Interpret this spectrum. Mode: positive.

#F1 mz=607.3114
strong (>30%): 381.2979 [C21H42NaO4+]
medium (5-30%): 103.8998 107.9293 200.8877 277.0405 333.8046 435.3101 [C26H43O5+] 503.1699 522.3724 591.5372 592.5507 607.3155 [precursor]
Call: Tentatively the lipid SQMG 18:0 (C27H52O11S, [M+Na]+). Another ion of the same compound would help confirm this. RT = 5.4 min

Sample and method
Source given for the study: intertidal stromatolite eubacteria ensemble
Acquired on: Q Exactive
Preparation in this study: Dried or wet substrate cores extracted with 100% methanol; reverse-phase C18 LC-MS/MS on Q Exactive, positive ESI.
Sample metadata: core depth: top; method: C18 reverse phase, positive ESI, Q Exactive; material: stromatolite substrate core; extract: methanol (100%)
Project: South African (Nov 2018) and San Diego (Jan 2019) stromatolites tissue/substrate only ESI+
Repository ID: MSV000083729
